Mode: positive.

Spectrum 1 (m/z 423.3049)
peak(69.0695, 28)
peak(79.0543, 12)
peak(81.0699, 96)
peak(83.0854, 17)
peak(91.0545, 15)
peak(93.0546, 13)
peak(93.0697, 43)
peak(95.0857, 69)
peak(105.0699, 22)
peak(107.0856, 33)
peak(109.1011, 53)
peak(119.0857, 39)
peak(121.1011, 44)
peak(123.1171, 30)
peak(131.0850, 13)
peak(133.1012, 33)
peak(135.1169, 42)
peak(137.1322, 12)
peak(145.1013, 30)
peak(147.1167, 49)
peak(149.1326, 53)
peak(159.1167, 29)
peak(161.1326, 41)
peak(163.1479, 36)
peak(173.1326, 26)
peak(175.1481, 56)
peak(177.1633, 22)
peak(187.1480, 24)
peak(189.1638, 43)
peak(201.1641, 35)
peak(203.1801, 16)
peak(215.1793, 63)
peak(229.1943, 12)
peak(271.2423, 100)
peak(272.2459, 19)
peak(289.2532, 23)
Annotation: Tentative composition C25H43O5+. This ion alone may not settle the call. Confidence 0.66. Retention time: 9.6 min.
Peak formulas, by exact mass: 69.0695 C5H9+; 79.0543 C6H7+; 81.0699 C6H9+; 83.0854 C6H11+; 91.0545 C7H7+; 93.0546 C3H9O3+; 93.0697 C7H9+; 95.0857 C7H11+; 105.0699 C8H9+; 107.0856 C8H11+; 109.1011 C8H13+; 119.0857 C9H11+; 121.1011 C9H13+; 123.1171 C9H15+; 131.0850 C10H11+; 133.1012 C10H13+; 135.1169 C10H15+; 137.1322 C10H17+; 145.1013 C11H13+; 147.1167 C11H15+; 149.1326 C11H17+; 159.1167 C12H15+; 161.1326 C12H17+; 163.1479 C12H19+; 173.1326 C13H17+; 175.1481 C13H19+; 177.1633 C13H21+; 187.1480 C14H19+; 189.1638 C14H21+; 201.1641 C15H21+; 203.1801 C15H23+; 215.1793 C16H23+; 229.1943 C17H25+ loss of C8H18O5; 271.2423 C20H31+ loss of C5H12O5; 289.2532 C20H33O+ loss of C5H10O4

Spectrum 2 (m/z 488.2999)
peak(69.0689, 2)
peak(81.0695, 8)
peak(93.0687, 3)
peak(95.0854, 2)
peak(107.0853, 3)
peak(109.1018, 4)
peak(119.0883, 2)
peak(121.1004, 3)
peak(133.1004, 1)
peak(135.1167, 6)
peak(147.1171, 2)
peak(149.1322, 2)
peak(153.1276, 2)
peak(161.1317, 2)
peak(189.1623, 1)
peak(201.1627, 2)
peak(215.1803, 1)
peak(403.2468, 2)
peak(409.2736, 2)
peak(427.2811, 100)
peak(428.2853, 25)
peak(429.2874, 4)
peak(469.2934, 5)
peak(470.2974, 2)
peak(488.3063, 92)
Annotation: Fragments with one fitting formula: 135.1167 C10H15+, 81.0695 C6H9+. Retention time: 9.9 min.

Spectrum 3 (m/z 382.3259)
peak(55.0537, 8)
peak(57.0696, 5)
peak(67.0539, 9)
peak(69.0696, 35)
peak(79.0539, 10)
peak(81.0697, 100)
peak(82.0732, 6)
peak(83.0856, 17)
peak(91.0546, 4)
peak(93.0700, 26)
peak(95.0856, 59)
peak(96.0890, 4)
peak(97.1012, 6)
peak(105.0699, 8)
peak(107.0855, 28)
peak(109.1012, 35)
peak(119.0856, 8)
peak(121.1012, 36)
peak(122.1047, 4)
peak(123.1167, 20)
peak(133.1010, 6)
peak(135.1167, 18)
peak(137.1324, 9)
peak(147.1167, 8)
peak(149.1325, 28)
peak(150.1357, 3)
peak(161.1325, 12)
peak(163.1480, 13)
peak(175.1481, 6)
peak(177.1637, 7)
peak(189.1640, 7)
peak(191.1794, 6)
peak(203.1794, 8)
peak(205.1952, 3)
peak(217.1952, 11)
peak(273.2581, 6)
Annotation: C23H44NO3+; most likely C23H40O3 as [M+NH4]+. No structure assigned. Class: Prenol lipids. Confidence 0.86. Retention time: 10.1 min.
Peak formulas, by exact mass: 55.0537 C4H7+; 57.0696 C4H9+; 67.0539 C5H7+; 69.0696 C5H9+; 79.0539 C6H7+; 81.0697 C6H9+; 83.0856 C6H11+; 93.0700 C7H9+; 95.0856 C7H11+; 97.1012 C7H13+; 105.0699 C8H9+; 107.0855 C8H11+; 109.1012 C8H13+; 119.0856 C9H11+; 121.1012 C9H13+; 123.1167 C9H15+; 133.1010 C10H13+; 135.1167 C10H15+; 137.1324 C10H17+; 147.1167 C11H15+; 149.1325 C11H17+; 161.1325 C12H17+; 163.1480 C12H19+; 175.1481 C13H19+; 177.1637 C13H21+; 189.1640 C14H21+ loss of C9H23NO3; 191.1794 C14H23+ loss of C9H21NO3; 203.1794 C15H23+ loss of C8H21NO3; 273.2581 C20H33+ loss of C3H11NO3

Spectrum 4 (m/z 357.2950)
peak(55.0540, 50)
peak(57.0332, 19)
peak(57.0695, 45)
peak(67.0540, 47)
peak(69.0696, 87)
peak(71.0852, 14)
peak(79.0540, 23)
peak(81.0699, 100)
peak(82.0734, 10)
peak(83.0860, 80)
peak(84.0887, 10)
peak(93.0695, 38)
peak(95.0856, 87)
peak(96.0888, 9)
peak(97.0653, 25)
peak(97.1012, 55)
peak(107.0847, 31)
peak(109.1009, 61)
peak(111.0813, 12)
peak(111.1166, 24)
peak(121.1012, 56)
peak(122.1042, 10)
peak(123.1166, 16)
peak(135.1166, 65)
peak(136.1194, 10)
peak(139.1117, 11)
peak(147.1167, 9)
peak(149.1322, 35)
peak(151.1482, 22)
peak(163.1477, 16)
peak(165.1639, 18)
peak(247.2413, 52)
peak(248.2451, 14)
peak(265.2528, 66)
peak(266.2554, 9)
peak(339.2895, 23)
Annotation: A weak lead: MG 18:1, C21H40O4, [M+H]+. Confidence 0.51. Retention time: 10.2 min.
Peak formulas, by exact mass: 55.0540 C4H7+; 57.0332 C3H5O+; 57.0695 C4H9+; 67.0540 C5H7+; 69.0696 C5H9+; 71.0852 C5H11+; 79.0540 C6H7+; 81.0699 C6H9+; 83.0860 C6H11+; 93.0695 C7H9+; 95.0856 C7H11+; 97.0653 C6H9O+; 97.1012 C7H13+; 107.0847 C8H11+; 109.1009 C8H13+; 111.1166 C8H15+; 121.1012 C9H13+; 123.1166 C9H15+; 135.1166 C10H15+; 139.1117 C9H15O+; 147.1167 C11H15+; 149.1322 C11H17+; 151.1482 C11H19+; 163.1477 C12H19+ loss of C9H22O4; 165.1639 C12H21+ loss of C9H20O4; 247.2413 C18H31+ loss of C3H10O4; 265.2528 C18H33O+ loss of C3H8O3; 339.2895 C21H39O3+ loss of H2O

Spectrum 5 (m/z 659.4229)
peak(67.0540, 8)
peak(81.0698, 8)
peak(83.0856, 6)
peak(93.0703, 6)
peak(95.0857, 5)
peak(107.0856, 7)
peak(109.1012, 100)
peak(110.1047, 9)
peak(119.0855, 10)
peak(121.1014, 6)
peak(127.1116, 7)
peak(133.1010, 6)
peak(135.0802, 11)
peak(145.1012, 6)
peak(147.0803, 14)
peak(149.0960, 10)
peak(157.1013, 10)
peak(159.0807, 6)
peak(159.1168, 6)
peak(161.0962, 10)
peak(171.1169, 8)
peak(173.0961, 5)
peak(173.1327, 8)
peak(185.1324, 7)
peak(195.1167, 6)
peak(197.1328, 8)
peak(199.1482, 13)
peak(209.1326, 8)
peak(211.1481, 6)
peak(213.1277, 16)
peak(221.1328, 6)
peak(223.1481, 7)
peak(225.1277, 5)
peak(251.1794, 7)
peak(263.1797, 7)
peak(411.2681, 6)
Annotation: [M+H]+ of C42H58O6, probably Fucoxanthin, CC(=O)OC1CC(C)(C)C(=C=CC(C)=CC=CC(C)=CC=CC=C(C)C=CC=C(C)C(=O)CC23OC2(C)CC(O)CC3(C)C)C(C)(O)C1. Class: Prenol lipids. Confidence 0.87. Retention time: 10.4 min.
Structure candidates for C42H58O6 [M+H]+, most likely first: 87% Fucoxanthin, CC(=O)OC1CC(C)(C)C(=C=CC(C)=CC=CC(C)=CC=CC=C(C)C=CC=C(C)C(=O)CC23OC2(C)CC(O)CC3(C)C)C(C)(O)C1; 13% none of these
Peak formulas, by exact mass: 67.0540 C5H7+; 81.0698 C6H9+; 83.0856 C6H11+; 93.0703 C7H9+; 95.0857 C7H11+; 107.0856 C8H11+; 109.1012 C8H13+; 119.0855 C9H11+; 121.1014 C9H13+; 127.1116 C8H15O+; 133.1010 C10H13+; 135.0802 C9H11O+; 145.1012 C11H13+; 147.0803 C10H11O+; 149.0960 C10H13O+; 157.1013 C12H13+; 159.0807 C11H11O+; 159.1168 C12H15+; 161.0962 C11H13O+; 171.1169 C13H15+; 173.0961 C12H13O+; 173.1327 C13H17+; 185.1324 C14H17+; 195.1167 C15H15+; 197.1328 C15H17+; 199.1482 C15H19+; 209.1326 C16H17+; 211.1481 C16H19+; 213.1277 C15H17O+; 221.1328 C17H17+; 223.1481 C17H19+; 225.1277 C16H17O+; 251.1794 C19H23+; 263.1797 C20H23+; 411.2681 C30H35O+

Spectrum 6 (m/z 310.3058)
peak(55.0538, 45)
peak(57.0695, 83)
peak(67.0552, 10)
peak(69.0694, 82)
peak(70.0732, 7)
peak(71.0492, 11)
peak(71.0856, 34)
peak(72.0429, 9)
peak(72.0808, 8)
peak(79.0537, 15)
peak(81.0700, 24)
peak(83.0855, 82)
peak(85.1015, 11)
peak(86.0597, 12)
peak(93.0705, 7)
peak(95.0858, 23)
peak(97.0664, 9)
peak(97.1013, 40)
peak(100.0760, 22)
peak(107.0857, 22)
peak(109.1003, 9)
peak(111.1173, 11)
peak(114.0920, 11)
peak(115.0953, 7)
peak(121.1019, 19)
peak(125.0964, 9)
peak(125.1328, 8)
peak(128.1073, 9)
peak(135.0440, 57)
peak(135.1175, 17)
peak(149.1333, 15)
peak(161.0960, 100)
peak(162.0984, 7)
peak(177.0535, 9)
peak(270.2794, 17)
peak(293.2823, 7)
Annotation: C20H40NO+; most likely C20H39NO as [M+H]+. No structure assigned. Confidence 0.73. Retention time: 10.8 min.
Peak formulas, by exact mass: 55.0538 C4H7+; 57.0695 C4H9+; 69.0694 C5H9+; 71.0492 C4H7O+; 71.0856 C5H11+; 72.0808 C4H10N+; 79.0537 C6H7+; 81.0700 C6H9+; 83.0855 C6H11+; 85.1015 C6H13+; 86.0597 C4H8NO+; 93.0705 C7H9+; 95.0858 C7H11+; 97.1013 C7H13+; 100.0760 C5H10NO+; 107.0857 C8H11+; 109.1003 C8H13+; 111.1173 C8H15+ loss of C12H25NO; 114.0920 C6H12NO+ loss of C14H28; 121.1019 C9H13+ loss of C11H27NO; 125.0964 C8H13O+ loss of C12H27N; 125.1328 C9H17+ loss of C11H23NO; 128.1073 C7H14NO+ loss of C13H26; 135.1175 C10H15+ loss of C10H25NO; 149.1333 C11H17+ loss of C9H23NO; 270.2794 C17H36NO+ loss of C3H4; 293.2823 C20H37O+ loss of NH3

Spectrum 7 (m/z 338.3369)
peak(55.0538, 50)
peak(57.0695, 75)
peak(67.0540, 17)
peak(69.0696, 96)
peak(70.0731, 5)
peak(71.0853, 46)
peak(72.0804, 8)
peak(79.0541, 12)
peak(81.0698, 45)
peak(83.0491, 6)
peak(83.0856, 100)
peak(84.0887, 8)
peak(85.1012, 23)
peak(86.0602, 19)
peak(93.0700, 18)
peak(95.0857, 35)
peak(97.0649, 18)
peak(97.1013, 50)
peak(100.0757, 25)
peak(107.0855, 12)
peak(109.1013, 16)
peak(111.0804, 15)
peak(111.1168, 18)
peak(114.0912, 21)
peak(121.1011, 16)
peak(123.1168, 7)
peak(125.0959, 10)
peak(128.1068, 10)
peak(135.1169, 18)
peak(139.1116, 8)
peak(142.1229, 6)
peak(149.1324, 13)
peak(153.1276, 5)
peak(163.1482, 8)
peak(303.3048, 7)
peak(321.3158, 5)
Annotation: A weak lead: FA 22:1 amide, C22H43NO, [M+H]+. Confidence 0.51. Retention time: 11.1 min.
Peak formulas, by exact mass: 55.0538 C4H7+; 57.0695 C4H9+; 67.0540 C5H7+; 69.0696 C5H9+; 71.0853 C5H11+; 72.0804 C4H10N+; 79.0541 C6H7+; 81.0698 C6H9+; 83.0491 C5H7O+; 83.0856 C6H11+; 85.1012 C6H13+; 86.0602 C4H8NO+; 93.0700 C7H9+; 95.0857 C7H11+; 97.0649 C6H9O+; 97.1013 C7H13+; 100.0757 C5H10NO+; 107.0855 C8H11+; 109.1013 C8H13+; 111.0804 C7H11O+; 111.1168 C8H15+; 114.0912 C6H12NO+; 121.1011 C9H13+; 123.1168 C9H15+; 125.0959 C8H13O+; 128.1068 C7H14NO+; 135.1169 C10H15+; 139.1116 C9H15O+ loss of C13H29N; 142.1229 C8H16NO+ loss of C14H28; 149.1324 C11H17+ loss of C11H27NO; 153.1276 C10H17O+ loss of C12H27N; 163.1482 C12H19+ loss of C10H25NO; 303.3048 C22H39+ loss of H2O + NH3; 321.3158 C22H41O+ loss of NH3

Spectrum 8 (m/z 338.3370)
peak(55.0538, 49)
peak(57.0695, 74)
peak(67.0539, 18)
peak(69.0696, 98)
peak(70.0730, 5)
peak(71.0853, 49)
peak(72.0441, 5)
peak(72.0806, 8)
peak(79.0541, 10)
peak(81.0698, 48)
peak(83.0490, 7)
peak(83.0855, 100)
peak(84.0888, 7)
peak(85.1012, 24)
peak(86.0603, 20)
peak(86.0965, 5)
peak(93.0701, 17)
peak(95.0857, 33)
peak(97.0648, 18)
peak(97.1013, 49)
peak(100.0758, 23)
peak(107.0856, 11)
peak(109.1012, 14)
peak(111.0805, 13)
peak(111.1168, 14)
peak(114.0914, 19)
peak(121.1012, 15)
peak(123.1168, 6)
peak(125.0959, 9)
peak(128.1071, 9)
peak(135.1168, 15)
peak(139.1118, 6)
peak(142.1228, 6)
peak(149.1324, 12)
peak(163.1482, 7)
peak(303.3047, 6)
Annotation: A weak lead: FA 22:1 amide, C22H43NO, [M+H]+. Confidence 0.51. Retention time: 11.1 min.
Peak formulas, by exact mass: 55.0538 C4H7+; 57.0695 C4H9+; 67.0539 C5H7+; 69.0696 C5H9+; 71.0853 C5H11+; 72.0441 C3H6NO+; 72.0806 C4H10N+; 79.0541 C6H7+; 81.0698 C6H9+; 83.0490 C5H7O+; 83.0855 C6H11+; 85.1012 C6H13+; 86.0603 C4H8NO+; 86.0965 C5H12N+; 93.0701 C7H9+; 95.0857 C7H11+; 97.0648 C6H9O+; 97.1013 C7H13+; 100.0758 C5H10NO+; 107.0856 C8H11+; 109.1012 C8H13+; 111.0805 C7H11O+; 111.1168 C8H15+; 114.0914 C6H12NO+; 121.1012 C9H13+; 123.1168 C9H15+; 125.0959 C8H13O+; 128.1071 C7H14NO+; 135.1168 C10H15+; 139.1118 C9H15O+ loss of C13H29N; 142.1228 C8H16NO+ loss of C14H28; 149.1324 C11H17+ loss of C11H27NO; 163.1482 C12H19+ loss of C10H25NO; 303.3047 C22H39+ loss of H2O + NH3

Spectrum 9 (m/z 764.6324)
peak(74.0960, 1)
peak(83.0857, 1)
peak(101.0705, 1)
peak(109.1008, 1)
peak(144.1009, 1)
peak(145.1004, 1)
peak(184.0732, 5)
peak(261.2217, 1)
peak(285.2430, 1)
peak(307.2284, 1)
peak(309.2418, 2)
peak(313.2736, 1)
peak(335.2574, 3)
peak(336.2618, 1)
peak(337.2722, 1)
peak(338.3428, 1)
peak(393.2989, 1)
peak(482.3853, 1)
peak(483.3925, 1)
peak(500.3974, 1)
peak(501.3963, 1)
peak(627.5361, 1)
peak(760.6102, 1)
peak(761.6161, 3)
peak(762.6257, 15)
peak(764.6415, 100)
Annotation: Fragments with one fitting formula: 101.0705 C4H9N2O+, 74.0960 C4H12N+. Retention time: 11.3 min.

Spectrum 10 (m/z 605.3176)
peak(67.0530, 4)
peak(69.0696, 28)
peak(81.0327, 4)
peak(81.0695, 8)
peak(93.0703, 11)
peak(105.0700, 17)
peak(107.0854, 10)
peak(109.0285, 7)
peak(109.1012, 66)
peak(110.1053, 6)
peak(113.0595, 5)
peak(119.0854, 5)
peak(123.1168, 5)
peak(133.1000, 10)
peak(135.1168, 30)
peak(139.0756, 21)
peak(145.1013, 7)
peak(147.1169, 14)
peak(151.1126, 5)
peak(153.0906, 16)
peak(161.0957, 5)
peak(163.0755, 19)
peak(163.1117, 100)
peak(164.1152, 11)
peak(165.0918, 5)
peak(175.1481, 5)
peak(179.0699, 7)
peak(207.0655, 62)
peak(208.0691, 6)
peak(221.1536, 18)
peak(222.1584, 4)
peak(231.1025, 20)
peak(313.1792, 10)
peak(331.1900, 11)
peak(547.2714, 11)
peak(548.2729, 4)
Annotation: Fragments with one fitting formula: 147.1169 C11H15+, 145.1013 C11H13+, 135.1168 C10H15+, 109.1012 C8H13+, 109.0285 C6H5O2+, 107.0854 C8H11+, 105.0700 C8H9+, 93.0703 C7H9+, 81.0695 C6H9+, 69.0696 C5H9+. Retention time: 11.3 min.

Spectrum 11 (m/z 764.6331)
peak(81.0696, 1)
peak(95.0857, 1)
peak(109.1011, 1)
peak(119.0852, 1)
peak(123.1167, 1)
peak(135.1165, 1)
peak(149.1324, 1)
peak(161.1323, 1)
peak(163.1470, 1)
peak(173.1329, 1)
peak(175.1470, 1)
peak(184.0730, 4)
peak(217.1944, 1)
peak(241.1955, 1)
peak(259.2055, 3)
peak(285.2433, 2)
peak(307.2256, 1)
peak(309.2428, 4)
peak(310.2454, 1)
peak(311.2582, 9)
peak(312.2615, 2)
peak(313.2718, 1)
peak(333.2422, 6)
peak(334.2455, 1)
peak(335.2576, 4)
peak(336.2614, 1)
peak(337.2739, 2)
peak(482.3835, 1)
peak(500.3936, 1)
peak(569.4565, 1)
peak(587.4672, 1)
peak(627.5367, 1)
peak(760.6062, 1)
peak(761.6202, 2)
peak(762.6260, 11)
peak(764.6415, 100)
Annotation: Fragments with one fitting formula: 173.1329 C13H17+, 161.1323 C12H17+, 149.1324 C11H17+, 135.1165 C10H15+, 123.1167 C9H15+, 119.0852 C9H11+, 109.1011 C8H13+, 95.0857 C7H11+, 81.0696 C6H9+. Retention time: 11.4 min.

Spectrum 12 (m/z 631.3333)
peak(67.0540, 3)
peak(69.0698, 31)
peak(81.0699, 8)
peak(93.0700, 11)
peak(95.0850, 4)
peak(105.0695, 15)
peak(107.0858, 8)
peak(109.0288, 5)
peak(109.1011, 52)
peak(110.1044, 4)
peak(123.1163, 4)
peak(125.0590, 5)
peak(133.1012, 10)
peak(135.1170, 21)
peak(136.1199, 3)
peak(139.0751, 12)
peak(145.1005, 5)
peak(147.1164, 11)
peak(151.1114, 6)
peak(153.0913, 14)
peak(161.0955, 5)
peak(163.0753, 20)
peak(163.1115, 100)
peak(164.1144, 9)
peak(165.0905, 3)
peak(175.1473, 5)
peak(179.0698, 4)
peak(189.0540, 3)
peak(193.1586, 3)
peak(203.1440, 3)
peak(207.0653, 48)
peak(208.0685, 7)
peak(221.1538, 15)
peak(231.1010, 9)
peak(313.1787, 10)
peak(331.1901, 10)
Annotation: Fragments with one fitting formula: 147.1164 C11H15+, 145.1005 C11H13+, 135.1170 C10H15+, 133.1012 C10H13+, 109.1011 C8H13+, 107.0858 C8H11+, 105.0695 C8H9+, 93.0700 C7H9+, 81.0699 C6H9+, 69.0698 C5H9+. Retention time: 11.4 min.

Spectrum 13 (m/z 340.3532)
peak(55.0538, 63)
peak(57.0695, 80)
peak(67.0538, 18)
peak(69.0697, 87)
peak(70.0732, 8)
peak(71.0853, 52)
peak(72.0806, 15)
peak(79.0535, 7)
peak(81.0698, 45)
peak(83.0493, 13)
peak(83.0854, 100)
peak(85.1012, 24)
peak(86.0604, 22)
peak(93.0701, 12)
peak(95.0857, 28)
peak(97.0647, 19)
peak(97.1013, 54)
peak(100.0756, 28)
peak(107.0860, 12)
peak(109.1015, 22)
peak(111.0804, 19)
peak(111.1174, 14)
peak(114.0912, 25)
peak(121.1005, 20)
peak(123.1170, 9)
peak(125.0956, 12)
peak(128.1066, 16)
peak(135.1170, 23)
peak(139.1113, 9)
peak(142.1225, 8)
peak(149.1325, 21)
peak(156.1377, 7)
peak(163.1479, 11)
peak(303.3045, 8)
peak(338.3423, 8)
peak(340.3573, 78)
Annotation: Tentative composition C22H46NO+. Confidence 0.69. Retention time: 11.5 min.
Structure candidates for C22H45NO [M+H]+, most likely first: 15% Docosanamide, CCCCCCCCCCCCCCCCCCCCCC(N)=O; 85% none of these
Peak formulas, by exact mass: 55.0538 C4H7+; 57.0695 C4H9+; 67.0538 C5H7+; 69.0697 C5H9+; 71.0853 C5H11+; 72.0806 C4H10N+; 79.0535 C6H7+; 81.0698 C6H9+; 83.0493 C5H7O+; 83.0854 C6H11+; 85.1012 C6H13+; 86.0604 C4H8NO+; 93.0701 C7H9+; 95.0857 C7H11+; 97.0647 C6H9O+; 97.1013 C7H13+; 100.0756 C5H10NO+; 107.0860 C8H11+; 109.1015 C8H13+; 111.0804 C7H11O+; 111.1174 C8H15+; 114.0912 C6H12NO+; 121.1005 C9H13+; 123.1170 C9H15+; 125.0956 C8H13O+; 128.1066 C7H14NO+; 135.1170 C10H15+; 139.1113 C9H15O+; 142.1225 C8H16NO+ loss of C14H30; 149.1325 C11H17+ loss of C11H29NO; 156.1377 C9H18NO+ loss of C13H28; 163.1479 C12H19+ loss of C10H27NO; 340.3573 C22H46NO+ (precursor)

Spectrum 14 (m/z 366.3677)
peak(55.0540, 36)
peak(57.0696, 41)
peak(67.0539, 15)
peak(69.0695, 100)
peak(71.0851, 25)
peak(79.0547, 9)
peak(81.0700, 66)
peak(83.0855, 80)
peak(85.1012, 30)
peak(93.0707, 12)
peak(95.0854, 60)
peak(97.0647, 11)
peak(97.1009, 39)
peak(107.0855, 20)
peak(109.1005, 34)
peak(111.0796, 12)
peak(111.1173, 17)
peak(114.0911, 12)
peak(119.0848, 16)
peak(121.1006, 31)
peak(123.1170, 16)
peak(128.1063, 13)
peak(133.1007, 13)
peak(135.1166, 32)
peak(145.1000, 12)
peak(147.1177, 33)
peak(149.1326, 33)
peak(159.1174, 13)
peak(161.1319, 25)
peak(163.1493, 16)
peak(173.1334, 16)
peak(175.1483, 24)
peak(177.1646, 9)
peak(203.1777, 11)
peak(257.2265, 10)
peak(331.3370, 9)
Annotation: C24H48NO+; most likely C24H47NO as [M+H]+. No structure assigned. A better scan would help confirm this. Confidence 0.74. Retention time: 11.5 min.
Peak formulas, by exact mass: 55.0540 C4H7+; 57.0696 C4H9+; 67.0539 C5H7+; 69.0695 C5H9+; 71.0851 C5H11+; 79.0547 C6H7+; 81.0700 C6H9+; 83.0855 C6H11+; 85.1012 C6H13+; 93.0707 C7H9+; 95.0854 C7H11+; 97.0647 C6H9O+; 97.1009 C7H13+; 107.0855 C8H11+; 109.1005 C8H13+; 111.0796 C7H11O+; 111.1173 C8H15+; 114.0911 C6H12NO+; 119.0848 C9H11+; 121.1006 C9H13+; 123.1170 C9H15+; 128.1063 C7H14NO+; 133.1007 C10H13+; 135.1166 C10H15+; 149.1326 C11H17+; 161.1319 C12H17+; 175.1483 C13H19+ loss of C11H29NO; 177.1646 C13H21+ loss of C11H27NO; 331.3370 C24H43+ loss of H2O + NH3

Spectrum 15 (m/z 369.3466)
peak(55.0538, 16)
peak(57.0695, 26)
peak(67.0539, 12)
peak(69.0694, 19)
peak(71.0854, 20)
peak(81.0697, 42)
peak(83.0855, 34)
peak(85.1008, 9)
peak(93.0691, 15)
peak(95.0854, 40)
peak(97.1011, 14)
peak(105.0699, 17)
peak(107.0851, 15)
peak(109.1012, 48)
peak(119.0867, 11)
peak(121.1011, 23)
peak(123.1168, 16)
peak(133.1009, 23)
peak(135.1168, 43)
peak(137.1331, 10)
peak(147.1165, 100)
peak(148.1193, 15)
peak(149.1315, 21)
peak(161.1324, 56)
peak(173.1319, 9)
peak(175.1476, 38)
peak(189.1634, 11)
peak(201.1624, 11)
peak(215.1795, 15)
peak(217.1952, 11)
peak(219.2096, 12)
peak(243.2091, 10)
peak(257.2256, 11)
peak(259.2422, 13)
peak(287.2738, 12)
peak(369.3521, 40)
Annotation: [M+H-H2O]+ of C27H46O; best candidate, uncertain: Cholesterol, CC(C)CCCC(C)C1CCC2C3CC=C4CC(O)CCC4(C)C3CCC12C. Class: Steroids and steroid derivatives. Confidence 0.58. Retention time: 11.8 min.
Structure candidates for C27H46O [M+H-H2O]+, most likely first: 58% Cholesterol, CC(C)CCCC(C)C1CCC2C3CC=C4CC(O)CCC4(C)C3CCC12C; 42% none of these
Peak formulas, by exact mass: 55.0538 C4H7+; 57.0695 C4H9+; 67.0539 C5H7+; 69.0694 C5H9+; 71.0854 C5H11+; 81.0697 C6H9+; 83.0855 C6H11+; 85.1008 C6H13+; 93.0691 C7H9+; 95.0854 C7H11+; 97.1011 C7H13+; 105.0699 C8H9+; 107.0851 C8H11+; 109.1012 C8H13+; 121.1011 C9H13+; 123.1168 C9H15+; 133.1009 C10H13+; 135.1168 C10H15+; 137.1331 C10H17+; 147.1165 C11H15+; 149.1315 C11H17+; 161.1324 C12H17+; 173.1319 C13H17+ loss of C14H28; 175.1476 C13H19+ loss of C14H26; 189.1634 C14H21+ loss of C13H24; 201.1624 C15H21+ loss of C12H24; 215.1795 C16H23+ loss of C11H22; 217.1952 C16H25+ loss of C11H20; 219.2096 C16H27+ loss of C11H18; 243.2091 C18H27+ loss of C9H18; 257.2256 C19H29+ loss of C8H16; 259.2422 C19H31+ loss of C8H14; 287.2738 C21H35+ loss of C6H10; 369.3521 C27H45+ (precursor)

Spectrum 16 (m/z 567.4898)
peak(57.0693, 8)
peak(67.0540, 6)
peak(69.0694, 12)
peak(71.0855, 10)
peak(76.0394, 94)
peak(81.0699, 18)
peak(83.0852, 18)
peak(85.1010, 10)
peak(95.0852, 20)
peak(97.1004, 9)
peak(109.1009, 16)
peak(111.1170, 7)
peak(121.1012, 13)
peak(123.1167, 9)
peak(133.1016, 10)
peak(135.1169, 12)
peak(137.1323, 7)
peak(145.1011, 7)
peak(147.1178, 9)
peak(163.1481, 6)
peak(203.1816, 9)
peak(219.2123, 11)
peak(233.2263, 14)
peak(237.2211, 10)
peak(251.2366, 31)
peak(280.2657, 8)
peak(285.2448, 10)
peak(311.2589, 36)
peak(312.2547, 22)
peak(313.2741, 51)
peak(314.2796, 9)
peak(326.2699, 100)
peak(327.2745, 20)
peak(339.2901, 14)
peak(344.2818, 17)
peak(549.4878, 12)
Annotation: Fragments with one fitting formula: 163.1481 C12H19+, 145.1011 C11H13+, 137.1323 C10H17+, 135.1169 C10H15+, 133.1016 C10H13+, 123.1167 C9H15+, 121.1012 C9H13+, 111.1170 C8H15+, 109.1009 C8H13+, 97.1004 C7H13+, 95.0852 C7H11+, 85.1010 C6H13+, 83.0852 C6H11+, 81.0699 C6H9+, 76.0394 C2H6NO2+, 71.0855 C5H11+, 69.0694 C5H9+, 67.0540 C5H7+, 57.0693 C4H9+. Retention time: 11.9 min.

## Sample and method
Sample origin: Taonia atomaria
Mass spectrometer: LCMS q-Tof
Preparation in this study: Fronds dipped 5 s in methanol; UHPLC (Kinetex phenylhexyl) with Bruker QToF Impact II, positive ESI; XCMS processing.
This injection: material: algal surface extract; extract: methanol, 5 s dip
Study: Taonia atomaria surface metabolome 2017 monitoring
